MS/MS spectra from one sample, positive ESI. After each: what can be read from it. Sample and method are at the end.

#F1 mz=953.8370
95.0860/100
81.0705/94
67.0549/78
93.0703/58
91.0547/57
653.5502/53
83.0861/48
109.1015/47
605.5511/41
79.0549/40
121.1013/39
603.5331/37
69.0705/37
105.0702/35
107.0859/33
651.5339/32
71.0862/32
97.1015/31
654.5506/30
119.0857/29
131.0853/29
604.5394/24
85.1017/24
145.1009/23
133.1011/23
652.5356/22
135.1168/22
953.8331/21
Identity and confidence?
The ion is C61H110NO6+. What was isolated is the M+1 isotope of that ion. (p = 0.98). RT 1126 s.

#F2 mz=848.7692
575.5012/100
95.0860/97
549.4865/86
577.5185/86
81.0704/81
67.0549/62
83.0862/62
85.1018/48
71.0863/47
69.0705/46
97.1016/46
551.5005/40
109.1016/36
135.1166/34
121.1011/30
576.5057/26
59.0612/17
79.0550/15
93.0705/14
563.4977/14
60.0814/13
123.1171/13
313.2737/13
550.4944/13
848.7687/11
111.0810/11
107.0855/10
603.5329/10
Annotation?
The ion is C53H102NO6+. (p = 1.00). RT 1177 s.
Peaks:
  67.0549 C5H7+
  69.0705 C5H9+
  71.0863 C5H11+
  79.0550 C6H7+
  81.0704 C6H9+
  83.0862 C6H11+
  85.1018 C6H13+
  93.0705 C7H9+
  95.0860 C7H11+
  97.1016 C7H13+
  107.0855 C8H11+
  109.1016 C8H13+
  111.0810 C7H11O+
  121.1011 C9H13+
  123.1171 C9H15+
  135.1166 C10H15+
  848.7687 precursor

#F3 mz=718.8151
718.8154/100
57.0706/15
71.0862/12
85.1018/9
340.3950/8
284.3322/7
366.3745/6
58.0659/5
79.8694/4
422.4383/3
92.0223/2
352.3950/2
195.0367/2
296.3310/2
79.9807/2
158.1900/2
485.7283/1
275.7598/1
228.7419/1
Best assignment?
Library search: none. Formula: undetermined. Small ions: 85.1018 C6H13+, 71.0862 C5H11+. RT 1180 s.

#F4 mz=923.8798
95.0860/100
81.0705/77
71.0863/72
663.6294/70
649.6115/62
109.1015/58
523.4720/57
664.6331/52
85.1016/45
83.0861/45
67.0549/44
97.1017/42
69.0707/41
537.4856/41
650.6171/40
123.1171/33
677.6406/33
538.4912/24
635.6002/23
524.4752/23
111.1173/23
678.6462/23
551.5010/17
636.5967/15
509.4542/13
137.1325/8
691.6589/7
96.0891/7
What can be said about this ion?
Tentative composition C58H116NO6+. RT 1185 s.

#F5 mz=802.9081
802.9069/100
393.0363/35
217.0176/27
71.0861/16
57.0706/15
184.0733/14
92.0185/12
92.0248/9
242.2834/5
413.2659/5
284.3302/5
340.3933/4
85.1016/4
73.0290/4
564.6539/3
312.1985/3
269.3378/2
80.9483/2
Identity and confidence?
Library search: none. Formula: undetermined. Small ions: 92.0248 C4H2N3+, 85.1016 C6H13+, 73.0290 C3H5O2+, 71.0861 C5H11+, 57.0706 C4H9+. RT 1239 s.

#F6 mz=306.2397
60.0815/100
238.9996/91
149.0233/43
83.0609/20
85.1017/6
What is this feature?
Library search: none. Formula: undetermined. Small ions: 85.1017 C6H13+, 83.0609 C4H7N2+. RT 1263 s.

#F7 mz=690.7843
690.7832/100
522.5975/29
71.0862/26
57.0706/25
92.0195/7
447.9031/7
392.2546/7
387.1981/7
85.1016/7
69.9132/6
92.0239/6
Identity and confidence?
C48H100N+; most likely C48H99N as [M+H]+. No structure assigned. (p = 0.78). RT 1281 s.
Possible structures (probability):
  0.17 N,N-dihexadecylhexadecan-1-amine, CCCCCCCCCCCCCCCCN(CCCCCCCCCCCCCCCC)CCCCCCCCCCCCCCCC as [M+H]+
  0.13 tetradodecylazanium, CCCCCCCCCCCC[N+](CCCCCCCCCCCC)(CCCCCCCCCCCC)CCCCCCCCCCCC as [M]+
  0.70 other
Peaks:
  57.0706 C4H9+
  71.0862 C5H11+
  85.1016 C6H13+
  522.5975 C36H76N+
  690.7832 precursor

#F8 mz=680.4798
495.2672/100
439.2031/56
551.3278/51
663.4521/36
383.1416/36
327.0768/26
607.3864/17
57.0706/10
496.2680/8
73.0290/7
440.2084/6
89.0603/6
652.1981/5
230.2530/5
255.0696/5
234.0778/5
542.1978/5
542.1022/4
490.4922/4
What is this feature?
[M+NH4]+ of C42H63O4P, probably Tris(2,4-di-tert-butylphenyl)phosphate, CC(C)(C)c1ccc(OP(=O)(Oc2ccc(C(C)(C)C)cc2C(C)(C)C)Oc2ccc(C(C)(C)C)cc2C(C)(C)C)c(C(C)(C)C)c1. RT 1282 s.

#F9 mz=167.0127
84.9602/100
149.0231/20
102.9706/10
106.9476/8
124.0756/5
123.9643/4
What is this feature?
Reads as inorganic or metal-containing ion. (p = 0.80). RT 1360 s.

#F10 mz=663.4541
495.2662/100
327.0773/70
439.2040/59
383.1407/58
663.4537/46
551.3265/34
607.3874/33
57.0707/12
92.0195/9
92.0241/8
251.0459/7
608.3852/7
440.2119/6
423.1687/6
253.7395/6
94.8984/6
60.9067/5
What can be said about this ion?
Tentative composition C42H64O4P+. The call may need more than this one scan. (p = 0.77). RT 1399 s.
Possible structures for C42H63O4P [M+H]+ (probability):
  0.13 Tris(2,4-di-tert-butylphenyl)phosphate, CC(C)(C)c1ccc(OP(=O)(Oc2ccc(C(C)(C)C)cc2C(C)(C)C)Oc2ccc(C(C)(C)C)cc2C(C)(C)C)c(C(C)(C)C)c1
  0.04 tris[4-(2,4,4-trimethylpentan-2-yl)phenyl] phosphate, CC(C)(C)CC(C)(C)c1ccc(OP(=O)(Oc2ccc(C(C)(C)CC(C)(C)C)cc2)Oc2ccc(C(C)(C)CC(C)(C)C)cc2)cc1
  0.03 tris(4-octylphenyl) phosphate, CCCCCCCCc1ccc(OP(=O)(Oc2ccc(CCCCCCCC)cc2)Oc2ccc(CCCCCCCC)cc2)cc1
  0.03 tris(3,5-ditert-butylphenyl) phosphate, CC(C)(C)c1cc(OP(=O)(Oc2cc(C(C)(C)C)cc(C(C)(C)C)c2)Oc2cc(C(C)(C)C)cc(C(C)(C)C)c2)cc(C(C)(C)C)c1
  0.03 tris(3,4-ditert-butylphenyl) phosphate, CC(C)(C)c1ccc(OP(=O)(Oc2ccc(C(C)(C)C)c(C(C)(C)C)c2)Oc2ccc(C(C)(C)C)c(C(C)(C)C)c2)cc1C(C)(C)C
  0.74 other
Peaks:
  57.0707 C4H9+
  383.1407 C22H24O4P+
  439.2040 C26H32O4P+
  495.2662 C30H40O4P+
  663.4537 precursor

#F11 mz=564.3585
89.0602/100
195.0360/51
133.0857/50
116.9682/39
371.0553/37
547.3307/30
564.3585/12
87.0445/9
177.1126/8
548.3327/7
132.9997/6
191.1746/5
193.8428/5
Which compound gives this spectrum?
[M+NH4]+ of C24H50O13; best candidate, uncertain: dodecaethylene glycol, OCCOCCOCCOCCOCCOCCOCCOCCOCCOCCOCCOCCO. RT 1403 s.

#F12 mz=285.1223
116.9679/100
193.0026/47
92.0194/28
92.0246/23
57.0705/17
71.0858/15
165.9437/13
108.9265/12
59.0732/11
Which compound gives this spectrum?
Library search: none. Formula: undetermined. Small ions: 92.0246 C4H2N3+, 71.0858 C5H11+, 57.0705 C4H9+. RT 1466 s.

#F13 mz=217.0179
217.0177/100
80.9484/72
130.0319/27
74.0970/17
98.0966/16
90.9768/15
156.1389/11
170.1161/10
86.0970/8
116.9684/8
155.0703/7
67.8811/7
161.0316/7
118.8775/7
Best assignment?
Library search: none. Formula: undetermined. RT 1486 s.

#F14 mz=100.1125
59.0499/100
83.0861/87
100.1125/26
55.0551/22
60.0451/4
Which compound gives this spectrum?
The ion is C6H14N+. (p = 0.97). RT 1495 s.
Peaks:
  55.0551 C4H7+ (loss of C2H7N)
  83.0861 C6H11+ (loss of NH3)
  100.1125 precursor

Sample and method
Organism: Homo sapiens
Acquired on: Q-Exactive MS
Study design: Lipidomic profiling of human samples from a type 2 diabetes mellitus study measured on a Q-Exactive mass spectrometer.
Project: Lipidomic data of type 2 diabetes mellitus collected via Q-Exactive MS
Keywords: metabolomics
Repository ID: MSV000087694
